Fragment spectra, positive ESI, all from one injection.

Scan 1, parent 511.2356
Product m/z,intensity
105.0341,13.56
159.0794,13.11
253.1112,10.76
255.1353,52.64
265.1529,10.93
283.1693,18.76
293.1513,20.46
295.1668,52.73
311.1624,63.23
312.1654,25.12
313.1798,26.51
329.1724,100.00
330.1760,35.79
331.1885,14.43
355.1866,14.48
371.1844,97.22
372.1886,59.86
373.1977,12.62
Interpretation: No confident match or formula. RT 5.0 min.

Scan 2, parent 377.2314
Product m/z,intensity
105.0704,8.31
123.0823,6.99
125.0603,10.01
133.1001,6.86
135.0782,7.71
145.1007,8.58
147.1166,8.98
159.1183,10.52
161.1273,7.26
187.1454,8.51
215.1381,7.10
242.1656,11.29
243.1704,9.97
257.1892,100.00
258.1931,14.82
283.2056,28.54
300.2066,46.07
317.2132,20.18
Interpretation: Likely formula C22H32O5 ([M+H]+, ion C22H33O5+). RT 5.3 min.
Candidates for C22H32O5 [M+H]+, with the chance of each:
- CC(=O)OC1CCC2C(CCC3C2CCC2(C)C(OC(C)=O)C(=O)CC32)C1, p=0.13
- CC(=O)OC1CCC2C(C1)C(=O)CC1C2CCC2(C)C(OC(C)=O)CCC12, p=0.05
- CC(=O)OC1CCC2C3CCC4(C)C(OC(C)=O)CCC4C3CC3OC32C1, p=0.03
- other, p=0.79
Peaks:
- m/z 300.2066 C20H28O2+•
- m/z 257.1892 C18H25O+
- m/z 242.1656 C17H22O+•
- m/z 145.1007 C11H13+

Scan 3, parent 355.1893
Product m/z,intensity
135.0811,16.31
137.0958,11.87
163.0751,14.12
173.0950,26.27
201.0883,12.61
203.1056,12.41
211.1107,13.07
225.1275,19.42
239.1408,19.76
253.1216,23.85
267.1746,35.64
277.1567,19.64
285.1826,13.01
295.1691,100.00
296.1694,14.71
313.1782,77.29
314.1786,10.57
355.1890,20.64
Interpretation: The ion is C22H27O4+. RT 5.5 min.
Peaks:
- m/z 355.1890 C22H27O4+ precursor
- m/z 313.1782 C20H25O3+
- m/z 285.1826 C19H25O2+
- m/z 277.1567 C20H21O+
- m/z 253.1216 C17H17O2+
- m/z 239.1408 C17H19O+
- m/z 211.1107 C15H15O+
- m/z 203.1056 C13H15O2+
- m/z 201.0883 C13H13O2+
- m/z 173.0950 C12H13O+
- m/z 137.0958 C9H13O+

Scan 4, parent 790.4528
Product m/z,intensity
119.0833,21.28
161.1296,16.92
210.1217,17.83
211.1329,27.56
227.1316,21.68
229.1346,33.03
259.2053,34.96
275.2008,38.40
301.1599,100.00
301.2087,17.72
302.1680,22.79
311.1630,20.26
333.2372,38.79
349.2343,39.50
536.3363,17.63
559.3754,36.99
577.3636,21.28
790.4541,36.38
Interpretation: Unassigned. RT 5.4 min.

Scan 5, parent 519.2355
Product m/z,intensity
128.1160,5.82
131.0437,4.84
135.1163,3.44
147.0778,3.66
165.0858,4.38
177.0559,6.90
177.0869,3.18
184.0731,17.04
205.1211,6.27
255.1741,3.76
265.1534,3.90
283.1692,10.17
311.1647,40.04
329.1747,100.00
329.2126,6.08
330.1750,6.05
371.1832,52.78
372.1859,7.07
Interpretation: Ion formula probably C31H35O7+. Another ion of the same compound would help confirm this. RT 5.2 min.

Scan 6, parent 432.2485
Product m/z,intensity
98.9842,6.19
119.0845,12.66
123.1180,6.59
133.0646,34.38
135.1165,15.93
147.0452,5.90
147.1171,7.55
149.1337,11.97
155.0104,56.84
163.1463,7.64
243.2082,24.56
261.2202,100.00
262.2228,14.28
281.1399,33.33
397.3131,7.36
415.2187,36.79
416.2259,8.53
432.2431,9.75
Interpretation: Mass differences fit NH3 to 415.2187. Low-mass fragments fit 163.1463 C12H19+, 119.0845 C9H11+. RT 5.1 min.

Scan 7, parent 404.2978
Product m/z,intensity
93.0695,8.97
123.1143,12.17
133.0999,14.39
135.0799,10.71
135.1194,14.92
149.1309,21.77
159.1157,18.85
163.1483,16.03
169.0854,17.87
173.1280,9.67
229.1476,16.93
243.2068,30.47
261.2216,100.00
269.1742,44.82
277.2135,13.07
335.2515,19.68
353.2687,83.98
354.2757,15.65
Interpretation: Low-mass fragments fit 169.0854 C9H13O3+, 159.1157 C12H15+, 135.0799 C9H11O+, 93.0695 C7H9+. RT 4.6 min.

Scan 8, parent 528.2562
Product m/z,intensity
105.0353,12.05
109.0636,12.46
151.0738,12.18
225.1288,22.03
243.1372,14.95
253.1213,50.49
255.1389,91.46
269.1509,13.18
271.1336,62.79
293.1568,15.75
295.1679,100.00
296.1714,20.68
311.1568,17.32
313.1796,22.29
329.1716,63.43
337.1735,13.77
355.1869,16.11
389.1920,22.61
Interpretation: Ion formula probably C29H38NO8+. RT 4.9 min.
Peaks:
- m/z 389.1920 C22H29O6+
- m/z 355.1869 C22H27O4+
- m/z 329.1716 C20H25O4+
- m/z 313.1796 C23H23N+•
- m/z 295.1679 C20H23O2+
- m/z 293.1568 C13H25O7+
- m/z 271.1336 C20H17N+•
- m/z 269.1509 C18H21O2+
- m/z 253.1213 C17H17O2+
- m/z 243.1372 C16H19O2+
- m/z 151.0738 C9H11O2+
- m/z 109.0636 C7H9O+

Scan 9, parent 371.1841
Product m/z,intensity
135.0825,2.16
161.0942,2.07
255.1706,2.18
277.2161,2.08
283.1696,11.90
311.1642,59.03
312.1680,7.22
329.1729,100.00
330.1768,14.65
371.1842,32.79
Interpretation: Ion formula probably C22H27O5+. Another ion of the same compound would help confirm this. RT 5.3 min.
Peaks:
- m/z 371.1842 C22H27O5+ precursor
- m/z 329.1729 C20H25O4+

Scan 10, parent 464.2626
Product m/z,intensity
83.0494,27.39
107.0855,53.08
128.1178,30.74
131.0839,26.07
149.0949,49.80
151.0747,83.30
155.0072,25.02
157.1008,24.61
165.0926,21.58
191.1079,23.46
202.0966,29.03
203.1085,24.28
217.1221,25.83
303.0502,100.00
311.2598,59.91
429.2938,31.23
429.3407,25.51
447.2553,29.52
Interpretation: Ion formula probably C25H38NO7+. RT 5.2 min.

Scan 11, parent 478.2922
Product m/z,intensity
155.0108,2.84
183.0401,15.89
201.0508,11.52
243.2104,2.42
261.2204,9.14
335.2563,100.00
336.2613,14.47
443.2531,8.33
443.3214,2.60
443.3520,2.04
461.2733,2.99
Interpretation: Tentatively CCC=CCC=CCC=CCCCCCCCC(=O)OCC(O)COP(=O)(O)OCC or a related isomer (C23H41O7P, [M+NH4]+). RT 5.1 min.
Candidates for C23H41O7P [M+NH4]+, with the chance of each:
- CCC=CCC=CCC=CCCCCCCCC(=O)OCC(O)COP(=O)(O)OCC, p=0.54
- other, p=0.46
Peaks:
- m/z 443.2531 C23H40O6P+
- m/z 335.2563 C21H35O3+
- m/z 261.2204 C18H29O+
- m/z 201.0508 C5H14O6P+
- m/z 183.0401 C5H12O5P+

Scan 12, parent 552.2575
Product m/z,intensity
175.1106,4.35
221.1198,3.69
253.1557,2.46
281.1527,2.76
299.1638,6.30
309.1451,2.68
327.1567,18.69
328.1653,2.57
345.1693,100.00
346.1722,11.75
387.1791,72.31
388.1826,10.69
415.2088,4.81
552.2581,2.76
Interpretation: Ion formula probably C31H38NO8+. Another ion of the same compound would help confirm this. RT 5.0 min.
Peaks:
- m/z 552.2581 C31H38NO8+ precursor
- m/z 415.2088 C24H31O6+
- m/z 345.1693 C23H23NO2+•
- m/z 327.1567 C20H23O4+
- m/z 175.1106 C12H15O+

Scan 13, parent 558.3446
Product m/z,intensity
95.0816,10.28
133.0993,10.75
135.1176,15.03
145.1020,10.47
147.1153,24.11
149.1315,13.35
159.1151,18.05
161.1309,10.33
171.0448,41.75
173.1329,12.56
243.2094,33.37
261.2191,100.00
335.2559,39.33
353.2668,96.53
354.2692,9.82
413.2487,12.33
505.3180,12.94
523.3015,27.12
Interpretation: Low-mass fragments fit 159.1151 C12H15+. RT 5.4 min.

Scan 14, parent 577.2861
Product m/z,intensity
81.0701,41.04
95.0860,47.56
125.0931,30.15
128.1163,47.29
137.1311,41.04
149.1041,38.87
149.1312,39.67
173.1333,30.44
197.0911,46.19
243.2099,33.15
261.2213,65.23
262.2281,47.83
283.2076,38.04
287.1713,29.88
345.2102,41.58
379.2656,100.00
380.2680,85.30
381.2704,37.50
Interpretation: Low-mass fragments fit 137.1311 C10H17+, 128.1163 C6H14N3+, 81.0701 C6H9+. RT 5.4 min.

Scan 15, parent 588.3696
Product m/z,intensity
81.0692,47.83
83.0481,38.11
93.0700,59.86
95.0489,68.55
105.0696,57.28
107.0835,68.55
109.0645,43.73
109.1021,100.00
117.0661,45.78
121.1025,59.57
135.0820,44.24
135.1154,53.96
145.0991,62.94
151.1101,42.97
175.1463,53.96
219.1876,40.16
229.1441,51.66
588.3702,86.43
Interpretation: Low-mass fragments fit 145.0991 C11H13+, 109.0645 C7H9O+, 105.0696 C8H9+, 95.0489 C6H7O+, 93.0700 C7H9+, 81.0692 C6H9+. RT 5.1 min.

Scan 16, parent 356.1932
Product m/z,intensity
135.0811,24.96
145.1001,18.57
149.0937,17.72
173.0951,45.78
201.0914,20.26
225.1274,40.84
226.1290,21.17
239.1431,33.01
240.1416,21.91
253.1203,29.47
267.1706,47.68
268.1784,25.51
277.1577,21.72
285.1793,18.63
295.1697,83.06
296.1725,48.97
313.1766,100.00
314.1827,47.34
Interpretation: Low-mass fragments fit 145.1001 C11H13+. RT 5.1 min.

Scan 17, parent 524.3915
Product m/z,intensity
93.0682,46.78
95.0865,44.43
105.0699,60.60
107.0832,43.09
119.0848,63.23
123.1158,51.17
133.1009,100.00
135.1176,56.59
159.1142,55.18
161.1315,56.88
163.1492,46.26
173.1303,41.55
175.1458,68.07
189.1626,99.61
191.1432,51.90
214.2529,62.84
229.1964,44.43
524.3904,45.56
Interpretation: Ion formula probably C30H54NO6+. RT 5.2 min.

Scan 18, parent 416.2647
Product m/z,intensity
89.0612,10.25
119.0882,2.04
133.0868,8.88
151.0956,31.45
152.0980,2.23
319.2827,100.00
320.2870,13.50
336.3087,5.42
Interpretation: Tentatively 2-[2-(2-dodecoxyethoxy)ethoxy]ethyl hydrogen sulfate, CCCCCCCCCCCCOCCOCCOCCOS(=O)(=O)O or a related isomer (C18H38O7S, [M+NH4]+). RT 5.3 min.
Candidates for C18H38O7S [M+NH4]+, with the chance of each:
- 2-[2-(2-dodecoxyethoxy)ethoxy]ethyl hydrogen sulfate, CCCCCCCCCCCCOCCOCCOCCOS(=O)(=O)O, p=0.68
- other, p=0.32
Peaks:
- m/z 319.2827 C18H39O4+
- m/z 151.0956 C6H15O4+

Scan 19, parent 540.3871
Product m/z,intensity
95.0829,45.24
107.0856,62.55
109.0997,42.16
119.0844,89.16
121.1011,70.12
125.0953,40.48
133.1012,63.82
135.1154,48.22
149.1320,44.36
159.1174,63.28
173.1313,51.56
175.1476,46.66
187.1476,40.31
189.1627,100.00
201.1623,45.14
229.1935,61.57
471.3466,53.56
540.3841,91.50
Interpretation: Likely formula C30H50O7 ([M+NH4]+, ion C30H54NO7+). RT 5.1 min.
Peaks:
- m/z 540.3841 C30H54NO7+ precursor
- m/z 229.1935 C17H25+
- m/z 201.1623 C15H21+
- m/z 189.1627 C14H21+
- m/z 187.1476 C14H19+
- m/z 175.1476 C13H19+
- m/z 173.1313 C13H17+
- m/z 125.0953 C8H13O+
- m/z 119.0844 C9H11+
- m/z 109.0997 C8H13+
- m/z 107.0856 C8H11+

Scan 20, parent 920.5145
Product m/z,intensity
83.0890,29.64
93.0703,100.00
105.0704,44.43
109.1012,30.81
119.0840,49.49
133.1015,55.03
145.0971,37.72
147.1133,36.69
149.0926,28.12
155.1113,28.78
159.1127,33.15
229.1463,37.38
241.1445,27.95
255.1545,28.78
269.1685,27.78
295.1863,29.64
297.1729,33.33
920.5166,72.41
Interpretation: Ion formula probably C45H78NO18+. This scan alone may not settle the call. RT 4.7 min.

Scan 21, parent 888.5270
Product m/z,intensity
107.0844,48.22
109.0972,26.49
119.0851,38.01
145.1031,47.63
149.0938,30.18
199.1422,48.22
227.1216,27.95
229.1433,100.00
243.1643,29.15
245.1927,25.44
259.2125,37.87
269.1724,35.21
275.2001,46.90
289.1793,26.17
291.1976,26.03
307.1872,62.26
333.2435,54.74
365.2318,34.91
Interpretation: Ion formula probably C45H78NO16+. This scan alone may not settle the call. RT 5.5 min.
Peaks:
- m/z 365.2318 C24H31NO2+•
- m/z 333.2435 C24H31N+•
- m/z 307.1872 C18H27O4+
- m/z 289.1793 C21H23N+•
- m/z 269.1724 C15H25O4+
- m/z 229.1433 C15H19NO+•
- m/z 119.0851 C9H11+
- m/z 107.0844 C8H11+

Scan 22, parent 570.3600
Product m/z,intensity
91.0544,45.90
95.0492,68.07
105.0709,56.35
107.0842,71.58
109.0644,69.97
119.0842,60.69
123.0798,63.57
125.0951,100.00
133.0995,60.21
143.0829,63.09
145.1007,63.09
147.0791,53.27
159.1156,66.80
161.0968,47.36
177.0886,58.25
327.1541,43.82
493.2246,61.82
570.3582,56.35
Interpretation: Low-mass fragments fit 159.1156 C12H15+, 145.1007 C11H13+, 123.0798 C8H11O+, 119.0842 C9H11+, 109.0644 C7H9O+, 107.0842 C8H11+, 95.0492 C6H7O+, 91.0544 C7H7+. Possible markers: 91.0544 (benzyl or tropylium). RT 5.1 min.

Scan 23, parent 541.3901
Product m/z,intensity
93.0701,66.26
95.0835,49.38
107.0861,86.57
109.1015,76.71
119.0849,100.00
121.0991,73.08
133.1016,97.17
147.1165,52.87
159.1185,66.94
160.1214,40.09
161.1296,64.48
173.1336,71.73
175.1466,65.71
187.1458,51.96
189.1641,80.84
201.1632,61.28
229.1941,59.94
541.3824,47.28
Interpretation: Low-mass fragments fit 119.0849 C9H11+. RT 5.2 min.

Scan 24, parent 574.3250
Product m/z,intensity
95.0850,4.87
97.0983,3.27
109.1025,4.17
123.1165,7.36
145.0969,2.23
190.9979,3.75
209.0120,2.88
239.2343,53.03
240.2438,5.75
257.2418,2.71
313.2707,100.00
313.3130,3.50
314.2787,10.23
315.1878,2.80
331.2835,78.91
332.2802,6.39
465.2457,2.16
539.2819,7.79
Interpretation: Tentatively the lipid SQMG 16:0 (C25H48O11S, [M+NH4]+). RT 5.2 min.
Peaks:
- m/z 539.2819 C25H47O10S+
- m/z 331.2835 C19H39O4+
- m/z 313.2707 C19H37O3+
- m/z 239.2343 C16H31O+
- m/z 123.1165 C9H15+
- m/z 95.0850 C7H11+

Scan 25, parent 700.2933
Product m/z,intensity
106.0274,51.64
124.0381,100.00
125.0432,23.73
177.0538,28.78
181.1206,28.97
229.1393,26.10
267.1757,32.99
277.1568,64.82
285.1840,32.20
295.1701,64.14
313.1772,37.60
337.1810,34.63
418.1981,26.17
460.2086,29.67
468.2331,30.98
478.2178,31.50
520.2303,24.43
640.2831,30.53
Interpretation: Ion formula probably C36H46NO13+. RT 5.4 min.
Peaks:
- m/z 640.2831 C35H44O11+•
- m/z 520.2303 C30H34NO7+
- m/z 478.2178 C28H32NO6+
- m/z 468.2331 C27H34NO6+
- m/z 460.2086 C28H30NO5+
- m/z 418.1981 C26H28NO4+
- m/z 337.1810 C25H23N+•
- m/z 313.1772 C20H25O3+
- m/z 285.1840 C19H25O2+
- m/z 277.1568 C20H21O+
- m/z 181.1206 C11H17O2+
- m/z 177.0538 C10H9O3+
- m/z 124.0381 C6H6NO2+
- m/z 106.0274 C6H4NO+

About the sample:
Organism: Euphorbia lagascae
Acquired on: maXis
Extract: ethyl acetate then acetonitrile
Method: LC-MS/MS reverse phase C18, ESI positive, qTOF maXis II
Setting: botanical garden greenhouse
Material: whole plant, pooled specimens
Project: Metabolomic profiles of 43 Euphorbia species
Tags: Euphorbia, LC-MS
